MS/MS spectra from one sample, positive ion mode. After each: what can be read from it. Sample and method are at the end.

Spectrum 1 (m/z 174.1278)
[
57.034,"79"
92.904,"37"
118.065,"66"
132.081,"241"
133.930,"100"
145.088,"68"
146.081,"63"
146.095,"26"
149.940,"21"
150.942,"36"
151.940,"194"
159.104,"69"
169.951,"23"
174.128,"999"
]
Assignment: Likely 2,2,4-Trimethyl-1,2-dihydroquinoline, CC1=CC(C)(C)Nc2ccccc21 (C12H15N, [M+H]+). tR 8.0 min.

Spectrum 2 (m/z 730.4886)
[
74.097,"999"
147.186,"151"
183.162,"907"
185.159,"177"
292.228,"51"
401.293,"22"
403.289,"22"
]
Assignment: Formula candidates: C42H68NO9+, score 0.62. The first would be C42H67NO9 as [M+H]+. Low-mass fragments fit 74.097 C4H12N+. tR 8.1 min.

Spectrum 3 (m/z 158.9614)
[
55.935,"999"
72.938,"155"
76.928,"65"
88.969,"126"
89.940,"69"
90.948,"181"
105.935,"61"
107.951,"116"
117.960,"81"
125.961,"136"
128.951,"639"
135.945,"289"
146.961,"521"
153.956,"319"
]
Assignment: Likely inorganic or metal-containing ion. Confidence 0.80. tR 8.1 min.

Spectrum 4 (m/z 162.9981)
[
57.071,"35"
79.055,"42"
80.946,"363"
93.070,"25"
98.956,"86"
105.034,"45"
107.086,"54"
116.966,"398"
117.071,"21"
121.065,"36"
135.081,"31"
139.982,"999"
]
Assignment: Likely inorganic or metal-containing ion. Confidence 0.80. tR 8.2 min.

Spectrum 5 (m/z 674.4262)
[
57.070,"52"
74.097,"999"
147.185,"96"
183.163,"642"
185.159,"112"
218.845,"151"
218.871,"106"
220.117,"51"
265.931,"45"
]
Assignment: Formula candidates: C38H60NO9+, score 0.33. Low-mass fragments fit 74.097 C4H12N+, 57.070 C4H9+. tR 7.8 min.

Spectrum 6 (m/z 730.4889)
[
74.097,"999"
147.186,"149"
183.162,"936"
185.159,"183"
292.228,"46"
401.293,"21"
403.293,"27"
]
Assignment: Formula candidates: C42H68NO9+, score 0.68. The first would be C42H67NO9 as [M+H]+. Low-mass fragments fit 74.097 C4H12N+. tR 7.8 min.

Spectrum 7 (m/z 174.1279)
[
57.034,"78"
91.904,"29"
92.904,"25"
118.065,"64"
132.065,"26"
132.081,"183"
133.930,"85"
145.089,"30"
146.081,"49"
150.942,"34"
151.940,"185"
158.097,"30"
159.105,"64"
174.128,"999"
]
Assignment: Composition C12H16N+; not identified further. tR 7.9 min.

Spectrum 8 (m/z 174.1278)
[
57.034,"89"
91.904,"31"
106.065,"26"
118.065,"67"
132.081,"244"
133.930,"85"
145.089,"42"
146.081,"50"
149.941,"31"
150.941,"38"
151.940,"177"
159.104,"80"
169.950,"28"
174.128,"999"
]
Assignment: Likely 2,2,4-Trimethyl-1,2-dihydroquinoline, CC1=CC(C)(C)Nc2ccccc21 (C12H15N, [M+H]+). tR 8.2 min.

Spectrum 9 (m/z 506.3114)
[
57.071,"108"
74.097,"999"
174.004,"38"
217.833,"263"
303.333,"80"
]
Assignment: Fragment formulas: 74.097 C4H12N+, 57.071 C4H9+. Best ion formula, uncertain: C28H44NO7+. Confidence 0.79. tR 7.8 min.

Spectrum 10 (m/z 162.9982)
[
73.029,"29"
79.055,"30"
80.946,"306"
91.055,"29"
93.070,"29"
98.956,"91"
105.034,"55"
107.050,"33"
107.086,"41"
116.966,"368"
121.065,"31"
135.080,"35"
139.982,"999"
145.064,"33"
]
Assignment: Likely inorganic or metal-containing ion. Confidence 0.80. tR 8.1 min.

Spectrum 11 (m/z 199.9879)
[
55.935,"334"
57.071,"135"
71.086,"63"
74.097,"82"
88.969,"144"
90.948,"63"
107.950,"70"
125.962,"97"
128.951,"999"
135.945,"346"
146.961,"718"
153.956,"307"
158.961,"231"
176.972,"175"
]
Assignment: Likely inorganic or metal-containing ion. Confidence 0.80. tR 8.2 min.

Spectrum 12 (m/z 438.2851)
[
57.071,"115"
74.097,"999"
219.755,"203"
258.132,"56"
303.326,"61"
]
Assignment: Best ion formula, uncertain: C24H40NO6+. A better scan would help confirm this. Confidence 0.80. tR 8.0 min.

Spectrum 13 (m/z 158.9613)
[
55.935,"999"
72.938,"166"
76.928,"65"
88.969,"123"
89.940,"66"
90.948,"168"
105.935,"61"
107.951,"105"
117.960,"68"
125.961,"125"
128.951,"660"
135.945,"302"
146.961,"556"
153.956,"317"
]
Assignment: Likely inorganic or metal-containing ion. Confidence 0.80. tR 8.2 min.

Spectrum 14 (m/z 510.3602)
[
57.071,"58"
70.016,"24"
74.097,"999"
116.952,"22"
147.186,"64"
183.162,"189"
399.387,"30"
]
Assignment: Formula candidates: C29H52NO4S+, score 0.32. Low-mass fragments fit 74.097 C4H12N+. tR 8.0 min.

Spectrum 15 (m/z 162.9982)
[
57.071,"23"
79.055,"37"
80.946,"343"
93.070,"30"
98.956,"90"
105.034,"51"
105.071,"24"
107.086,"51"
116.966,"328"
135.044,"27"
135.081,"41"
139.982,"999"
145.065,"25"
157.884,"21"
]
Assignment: Likely inorganic or metal-containing ion. Confidence 0.80. tR 7.9 min.

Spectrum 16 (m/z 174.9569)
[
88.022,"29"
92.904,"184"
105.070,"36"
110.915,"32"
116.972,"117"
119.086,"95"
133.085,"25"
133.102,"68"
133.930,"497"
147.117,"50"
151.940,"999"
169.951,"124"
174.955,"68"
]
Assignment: Likely inorganic or metal-containing ion. Confidence 0.80. tR 7.9 min.

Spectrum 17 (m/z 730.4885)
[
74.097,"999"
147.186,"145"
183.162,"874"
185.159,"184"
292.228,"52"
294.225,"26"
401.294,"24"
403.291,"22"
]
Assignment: Formula candidates: C42H68NO9+, score 0.44. Low-mass fragments fit 74.097 C4H12N+. tR 8.2 min.

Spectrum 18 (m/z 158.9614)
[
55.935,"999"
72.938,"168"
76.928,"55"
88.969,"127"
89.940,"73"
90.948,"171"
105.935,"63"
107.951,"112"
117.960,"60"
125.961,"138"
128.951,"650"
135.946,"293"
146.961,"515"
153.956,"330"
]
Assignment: Likely inorganic or metal-containing ion. Confidence 0.80. tR 7.8 min.

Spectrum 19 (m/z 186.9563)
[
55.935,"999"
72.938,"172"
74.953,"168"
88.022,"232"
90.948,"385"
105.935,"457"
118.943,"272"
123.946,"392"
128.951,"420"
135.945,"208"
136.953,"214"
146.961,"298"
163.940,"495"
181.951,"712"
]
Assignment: Likely inorganic or metal-containing ion. Confidence 0.80. tR 7.8 min.

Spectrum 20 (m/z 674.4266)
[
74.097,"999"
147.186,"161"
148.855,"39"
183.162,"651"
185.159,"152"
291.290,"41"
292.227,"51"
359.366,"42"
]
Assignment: Formula candidates: C38H60NO9+, score 0.33. Low-mass fragments fit 74.097 C4H12N+. tR 7.9 min.

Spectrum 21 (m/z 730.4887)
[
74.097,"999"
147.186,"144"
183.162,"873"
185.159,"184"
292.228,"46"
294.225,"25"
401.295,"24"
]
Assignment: Formula candidates: C42H68NO9+, score 0.55. The first would be C42H67NO9 as [M+H]+. Assuming C42H68NO9+: fragments: 292.228 C18H30NO2+, 74.097 C4H12N+. tR 8.0 min.

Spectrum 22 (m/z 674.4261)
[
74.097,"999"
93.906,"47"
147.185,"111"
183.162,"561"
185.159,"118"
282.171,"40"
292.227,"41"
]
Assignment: Formula candidates: C38H60NO9+, score 0.60. The first would be C38H59NO9 as [M+H]+. Assuming C38H60NO9+: fragments: 292.227 C18H30NO2+, 74.097 C4H12N+. tR 8.1 min.

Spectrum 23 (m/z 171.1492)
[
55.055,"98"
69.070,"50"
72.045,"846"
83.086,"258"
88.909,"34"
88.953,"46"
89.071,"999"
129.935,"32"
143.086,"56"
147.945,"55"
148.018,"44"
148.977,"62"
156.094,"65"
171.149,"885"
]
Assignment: Likely formula C9H18N2O ([M+H]+, ion C9H19N2O+). Confidence 0.89. tR 8.0 min.
Candidates for C9H18N2O [M+H]+, with the chance of each: 3-Cyclohexyl-1,1-dimethylurea, CN(C)C(=O)NC1CCCCC1 0.14; not listed 0.86

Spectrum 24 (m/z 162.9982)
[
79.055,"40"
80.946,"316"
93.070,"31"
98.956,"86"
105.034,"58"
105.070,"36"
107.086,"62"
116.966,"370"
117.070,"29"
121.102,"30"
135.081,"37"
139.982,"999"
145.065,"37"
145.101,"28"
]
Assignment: Likely inorganic or metal-containing ion. A better scan would help confirm this. Confidence 0.78. tR 7.8 min.

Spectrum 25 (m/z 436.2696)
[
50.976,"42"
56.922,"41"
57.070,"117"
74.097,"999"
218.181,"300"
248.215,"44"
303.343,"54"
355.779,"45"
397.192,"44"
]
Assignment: Best ion formula, uncertain: C24H38NO6+. Confidence 0.56. tR 8.0 min.

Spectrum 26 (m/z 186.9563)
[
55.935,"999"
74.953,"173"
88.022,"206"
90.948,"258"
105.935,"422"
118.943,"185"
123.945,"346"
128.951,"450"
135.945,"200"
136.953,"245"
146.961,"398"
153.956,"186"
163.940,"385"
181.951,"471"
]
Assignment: Likely inorganic or metal-containing ion. Confidence 0.80. tR 7.9 min.

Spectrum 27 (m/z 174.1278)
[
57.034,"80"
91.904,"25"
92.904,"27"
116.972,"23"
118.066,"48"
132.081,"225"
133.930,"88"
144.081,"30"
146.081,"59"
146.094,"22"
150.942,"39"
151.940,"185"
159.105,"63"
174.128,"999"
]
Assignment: Main product ions: 132.081 C9H10N+, 118.066 C8H8N+. Likely 2,2,4-Trimethyl-1,2-dihydroquinoline, CC1=CC(C)(C)Nc2ccccc21 (C12H15N, [M+H]+). tR 7.8 min.

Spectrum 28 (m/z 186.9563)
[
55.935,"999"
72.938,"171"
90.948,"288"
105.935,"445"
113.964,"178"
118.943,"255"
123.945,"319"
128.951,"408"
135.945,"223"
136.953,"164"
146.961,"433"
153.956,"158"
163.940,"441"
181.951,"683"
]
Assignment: Likely inorganic or metal-containing ion. Confidence 0.80. tR 8.1 min.

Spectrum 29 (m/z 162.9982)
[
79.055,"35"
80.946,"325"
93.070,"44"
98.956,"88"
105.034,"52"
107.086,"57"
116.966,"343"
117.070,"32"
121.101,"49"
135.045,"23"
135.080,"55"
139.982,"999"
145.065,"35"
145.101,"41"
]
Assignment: Likely inorganic or metal-containing ion. A better scan would help confirm this. Confidence 0.78. tR 8.0 min.

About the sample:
Source given for the study: environmental samples
Mass spectrometer: Q Exactive
Preparation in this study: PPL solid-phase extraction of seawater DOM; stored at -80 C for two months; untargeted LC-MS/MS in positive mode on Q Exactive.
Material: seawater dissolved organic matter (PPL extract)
Setting: CTD cast seawater
Method: LC-MS/MS positive mode, Q Exactive
Data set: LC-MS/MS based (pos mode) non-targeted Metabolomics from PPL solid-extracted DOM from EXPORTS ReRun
